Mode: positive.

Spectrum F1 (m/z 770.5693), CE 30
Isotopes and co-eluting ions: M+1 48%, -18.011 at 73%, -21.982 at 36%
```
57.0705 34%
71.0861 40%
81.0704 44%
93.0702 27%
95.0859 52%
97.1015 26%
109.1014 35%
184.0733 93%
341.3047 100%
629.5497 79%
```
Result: Composition C43H81NO8P+; not identified further. Class: Glycerophospholipids. Retention time: 13.8 min.
Peaks: m/z 57.0705 C4H9+; m/z 71.0861 C5H11+; m/z 81.0704 C6H9+; m/z 93.0702 C7H9+; m/z 95.0859 C7H11+; m/z 97.1015 C7H13+; m/z 109.1014 C8H13+; m/z 184.0733 C5H15NO4P+

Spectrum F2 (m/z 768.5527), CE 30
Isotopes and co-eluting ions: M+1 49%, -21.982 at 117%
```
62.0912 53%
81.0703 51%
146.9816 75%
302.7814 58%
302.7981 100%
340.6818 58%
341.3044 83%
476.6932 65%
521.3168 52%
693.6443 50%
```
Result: Tentative composition C43H79NO8P+. Much of the strong signal is not assigned to this ion. Retention time: 13.8 min.

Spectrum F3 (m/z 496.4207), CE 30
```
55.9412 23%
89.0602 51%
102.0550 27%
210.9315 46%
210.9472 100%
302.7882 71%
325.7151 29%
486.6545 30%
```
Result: Unassigned. Retention time: 13.9 min.

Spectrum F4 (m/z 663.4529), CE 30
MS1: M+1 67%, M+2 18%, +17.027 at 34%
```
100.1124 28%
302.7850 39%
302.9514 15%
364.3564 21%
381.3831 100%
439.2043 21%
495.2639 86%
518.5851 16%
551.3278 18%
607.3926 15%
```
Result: Likely formula C42H63O4P ([M+H]+, ion C42H64O4P+). Retention time: 13.9 min.

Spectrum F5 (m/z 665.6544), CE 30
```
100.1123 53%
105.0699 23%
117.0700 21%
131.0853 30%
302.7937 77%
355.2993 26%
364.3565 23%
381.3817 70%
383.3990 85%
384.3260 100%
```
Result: Tentative composition C42H85N2O3+. The call may need more than this one scan. The spectrum may be mixed. Retention time: 13.9 min.

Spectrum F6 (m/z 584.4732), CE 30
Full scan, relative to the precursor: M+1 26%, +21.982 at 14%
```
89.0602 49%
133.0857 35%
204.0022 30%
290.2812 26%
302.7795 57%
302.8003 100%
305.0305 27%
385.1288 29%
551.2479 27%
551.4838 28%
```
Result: Unassigned. Retention time: 13.9 min.

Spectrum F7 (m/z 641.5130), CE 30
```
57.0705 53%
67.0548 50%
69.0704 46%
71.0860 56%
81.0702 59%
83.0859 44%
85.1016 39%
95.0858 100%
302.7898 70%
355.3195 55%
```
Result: Tentative composition C39H70NaO5+. The spectrum may be mixed. Retention time: 13.9 min.
Peaks: m/z 57.0705 C4H9+; m/z 67.0548 C5H7+; m/z 69.0704 C5H9+; m/z 71.0860 C5H11+; m/z 81.0702 C6H9+; m/z 83.0859 C6H11+; m/z 85.1016 C6H13+; m/z 95.0858 C7H11+

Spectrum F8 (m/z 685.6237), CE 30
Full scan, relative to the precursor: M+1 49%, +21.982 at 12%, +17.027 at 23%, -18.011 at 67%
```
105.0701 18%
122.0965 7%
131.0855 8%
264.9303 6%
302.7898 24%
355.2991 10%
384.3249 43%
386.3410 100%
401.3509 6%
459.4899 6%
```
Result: Formula candidates: C42H86O4P+, score 0.14. Retention time: 13.9 min.

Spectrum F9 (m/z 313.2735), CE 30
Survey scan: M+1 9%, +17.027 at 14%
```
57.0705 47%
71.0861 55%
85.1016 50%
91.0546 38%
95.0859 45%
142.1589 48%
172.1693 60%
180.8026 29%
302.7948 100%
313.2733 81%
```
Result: Tentative composition C19H37O3+. Possibly formed in the source. Retention time: 13.9 min.

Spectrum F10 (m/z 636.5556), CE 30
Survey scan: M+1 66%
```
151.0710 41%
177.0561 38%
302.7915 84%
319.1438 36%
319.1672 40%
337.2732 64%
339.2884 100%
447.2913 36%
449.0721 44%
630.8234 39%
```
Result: Tentative composition C39H74NO5+. Much of the strong signal is not assigned to this ion. Retention time: 13.9 min.

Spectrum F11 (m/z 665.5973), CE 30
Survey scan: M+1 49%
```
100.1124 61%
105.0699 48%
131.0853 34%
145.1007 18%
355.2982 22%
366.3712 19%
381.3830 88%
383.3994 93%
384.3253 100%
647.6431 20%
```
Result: Unknown. Retention time: 13.9 min.

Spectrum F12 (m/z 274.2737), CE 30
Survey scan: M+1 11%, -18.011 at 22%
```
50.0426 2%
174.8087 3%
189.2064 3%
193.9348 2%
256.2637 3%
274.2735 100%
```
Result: Tentative composition C16H36NO2+. Retention time: 13.9 min.

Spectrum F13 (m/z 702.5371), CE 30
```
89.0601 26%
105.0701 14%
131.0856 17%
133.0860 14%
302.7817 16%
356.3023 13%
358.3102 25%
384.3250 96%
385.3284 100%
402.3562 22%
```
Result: Not annotated. The spectrum may be mixed. Retention time: 13.9 min.

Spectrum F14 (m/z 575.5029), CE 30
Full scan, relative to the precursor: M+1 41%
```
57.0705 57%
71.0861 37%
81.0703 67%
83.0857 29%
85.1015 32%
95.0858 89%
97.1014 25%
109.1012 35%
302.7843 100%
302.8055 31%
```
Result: Tentative composition C37H67O4+. Retention time: 13.9 min.
Peaks: m/z 57.0705 C4H9+; m/z 71.0861 C5H11+; m/z 81.0703 C6H9+; m/z 83.0857 C6H11+; m/z 85.1015 C6H13+; m/z 95.0858 C7H11+; m/z 97.1014 C7H13+; m/z 109.1012 C8H13+

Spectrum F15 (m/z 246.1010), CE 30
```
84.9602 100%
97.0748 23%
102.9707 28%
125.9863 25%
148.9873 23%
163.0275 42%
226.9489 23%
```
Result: Probably not a sample metabolite as such: calcium adduct ion, CaC9H20NO4+. Retention time: 13.9 min.

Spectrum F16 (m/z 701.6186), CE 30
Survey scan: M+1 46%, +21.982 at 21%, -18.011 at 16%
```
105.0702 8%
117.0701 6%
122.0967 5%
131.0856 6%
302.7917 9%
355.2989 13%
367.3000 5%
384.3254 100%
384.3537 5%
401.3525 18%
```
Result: Tentative composition C44H81N2O4+. Class: Fatty Acyls. Retention time: 14.0 min.
Peaks: m/z 105.0702 C8H9+; m/z 117.0701 C9H9+; m/z 122.0967 C8H12N+; m/z 131.0856 C10H11+; m/z 367.3000 C26H39O+; m/z 401.3525 C26H45N2O+
Structure candidates for C44H80N2O4 [M+H]+, most likely first: CCCCCCC(O)CCCCCCCCCCC(=O)NCc1cccc(CNC(=O)CCCCCCCCCCC(O)CCCCCC)c1: 50%; none of these: 50%

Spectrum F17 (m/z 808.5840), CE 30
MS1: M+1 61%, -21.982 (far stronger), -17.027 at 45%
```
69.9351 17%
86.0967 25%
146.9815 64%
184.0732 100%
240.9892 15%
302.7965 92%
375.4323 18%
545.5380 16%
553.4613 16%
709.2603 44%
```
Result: Likely formula C46H84NO9P ([M+H-H2O]+, ion C46H83NO8P+). Much of the strong signal is not assigned to this ion. Retention time: 14.0 min.

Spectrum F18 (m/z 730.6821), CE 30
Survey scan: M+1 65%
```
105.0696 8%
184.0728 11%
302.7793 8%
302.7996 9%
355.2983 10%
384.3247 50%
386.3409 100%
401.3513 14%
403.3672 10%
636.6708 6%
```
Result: Formula candidates: C44H93NO4P+, score 0.23. Retention time: 14.0 min.

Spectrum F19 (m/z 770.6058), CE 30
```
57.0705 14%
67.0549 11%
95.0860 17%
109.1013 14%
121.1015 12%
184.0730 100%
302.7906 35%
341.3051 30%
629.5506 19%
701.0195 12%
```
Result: No confident match or formula. The spectrum may be mixed. Retention time: 14.0 min.

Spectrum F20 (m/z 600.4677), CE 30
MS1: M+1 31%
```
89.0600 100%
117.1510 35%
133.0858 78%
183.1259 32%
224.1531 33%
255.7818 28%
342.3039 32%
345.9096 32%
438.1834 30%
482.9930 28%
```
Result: Composition C30H66NO10+; not identified further. Retention time: 14.0 min.

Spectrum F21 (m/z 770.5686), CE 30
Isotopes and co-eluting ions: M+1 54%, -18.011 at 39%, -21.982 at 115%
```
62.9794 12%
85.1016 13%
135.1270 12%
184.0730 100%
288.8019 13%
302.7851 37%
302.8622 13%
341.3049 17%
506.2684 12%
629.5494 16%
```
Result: Tentative composition C43H81NO8P+. Retention time: 14.0 min.

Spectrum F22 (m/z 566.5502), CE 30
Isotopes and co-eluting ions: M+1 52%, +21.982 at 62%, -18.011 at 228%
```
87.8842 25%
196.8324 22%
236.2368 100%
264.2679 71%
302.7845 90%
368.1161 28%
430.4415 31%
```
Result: Tentative composition C36H72NO3+. Retention time: 14.0 min.

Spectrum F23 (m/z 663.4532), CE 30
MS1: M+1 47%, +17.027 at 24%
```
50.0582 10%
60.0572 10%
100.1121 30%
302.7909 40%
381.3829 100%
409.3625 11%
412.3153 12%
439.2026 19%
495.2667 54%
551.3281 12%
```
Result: Likely formula C42H63O4P ([M+H]+, ion C42H64O4P+). Retention time: 14.0 min.

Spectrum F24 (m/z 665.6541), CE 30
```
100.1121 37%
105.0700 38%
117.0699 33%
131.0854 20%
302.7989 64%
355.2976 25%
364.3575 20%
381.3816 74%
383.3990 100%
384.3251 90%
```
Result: Tentative composition C42H85N2O3+. The spectrum may be mixed. Retention time: 14.0 min.

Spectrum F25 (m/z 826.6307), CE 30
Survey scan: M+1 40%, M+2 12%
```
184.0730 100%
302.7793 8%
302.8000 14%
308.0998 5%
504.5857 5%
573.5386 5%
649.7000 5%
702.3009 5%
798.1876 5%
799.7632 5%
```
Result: Tentative composition C47H89NO8P+. Class: Glycerophospholipids. Retention time: 14.0 min.
Peaks: m/z 184.0730 C5H15NO4P+; m/z 573.5386 C35H74O3P+

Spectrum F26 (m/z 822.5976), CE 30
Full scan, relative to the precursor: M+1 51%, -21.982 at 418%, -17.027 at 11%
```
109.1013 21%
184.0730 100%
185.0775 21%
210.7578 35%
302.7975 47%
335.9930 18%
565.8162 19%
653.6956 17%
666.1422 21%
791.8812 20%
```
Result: Composition C47H85NO8P+; not identified further. A better scan would help confirm this. Much of the strong signal is not assigned to this ion. Retention time: 14.0 min.

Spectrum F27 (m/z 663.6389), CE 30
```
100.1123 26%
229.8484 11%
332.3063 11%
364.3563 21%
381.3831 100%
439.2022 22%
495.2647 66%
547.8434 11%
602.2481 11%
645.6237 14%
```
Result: Composition C42H83N2O3+; not identified further. This ion alone may not settle the call. The spectrum may be mixed. Retention time: 14.0 min.

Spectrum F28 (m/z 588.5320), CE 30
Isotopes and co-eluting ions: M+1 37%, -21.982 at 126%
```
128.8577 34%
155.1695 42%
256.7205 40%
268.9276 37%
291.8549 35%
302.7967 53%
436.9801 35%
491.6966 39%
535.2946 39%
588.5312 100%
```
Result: Likely inorganic or metal-containing ion. Retention time: 14.1 min.

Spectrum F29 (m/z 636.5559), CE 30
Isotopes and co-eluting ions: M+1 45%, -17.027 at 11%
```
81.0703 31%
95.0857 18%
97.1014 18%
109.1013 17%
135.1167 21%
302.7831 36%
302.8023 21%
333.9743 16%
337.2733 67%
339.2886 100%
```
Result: Composition C39H74NO5+; not identified further. Retention time: 14.1 min.

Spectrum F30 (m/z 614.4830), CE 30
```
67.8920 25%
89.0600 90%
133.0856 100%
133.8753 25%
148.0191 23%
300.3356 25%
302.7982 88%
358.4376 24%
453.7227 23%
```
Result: Tentative composition C31H68NO10+. Retention time: 14.1 min.

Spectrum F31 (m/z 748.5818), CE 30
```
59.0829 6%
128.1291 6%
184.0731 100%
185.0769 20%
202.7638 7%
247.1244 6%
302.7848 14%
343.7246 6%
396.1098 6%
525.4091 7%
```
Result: Probably PC 33:0, C41H82NO8P, as [M+H]+. A better scan would help confirm this. The spectrum may be mixed. Retention time: 14.1 min.
Peaks: m/z 184.0731 C5H15NO4P+

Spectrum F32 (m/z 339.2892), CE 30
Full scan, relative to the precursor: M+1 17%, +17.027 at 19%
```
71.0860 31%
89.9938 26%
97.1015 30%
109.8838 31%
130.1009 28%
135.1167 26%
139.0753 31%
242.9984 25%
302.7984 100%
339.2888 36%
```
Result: Composition C21H39O3+; not identified further. Possibly formed in the source. Much of the strong signal is not assigned to this ion. Retention time: 14.1 min.

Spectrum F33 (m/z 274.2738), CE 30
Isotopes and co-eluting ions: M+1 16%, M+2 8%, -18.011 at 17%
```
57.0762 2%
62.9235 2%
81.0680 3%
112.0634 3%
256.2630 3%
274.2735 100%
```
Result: Tentative composition C16H36NO2+. Retention time: 14.1 min.

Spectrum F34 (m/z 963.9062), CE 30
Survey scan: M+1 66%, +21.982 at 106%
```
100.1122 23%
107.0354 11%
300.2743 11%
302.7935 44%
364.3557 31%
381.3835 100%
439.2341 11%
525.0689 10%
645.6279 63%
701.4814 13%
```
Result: Unassigned. Retention time: 14.1 min.

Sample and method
Instrument: Thermo Q Exactive HF-X Orbitrap
Method: data-dependent MS2, positive mode
Run type: pooled QC
This injection: chromatography: Reversed phase; Thermo Accucore C30 (150 x 2.1mm,2.6um); material: Hep3B Cells
Data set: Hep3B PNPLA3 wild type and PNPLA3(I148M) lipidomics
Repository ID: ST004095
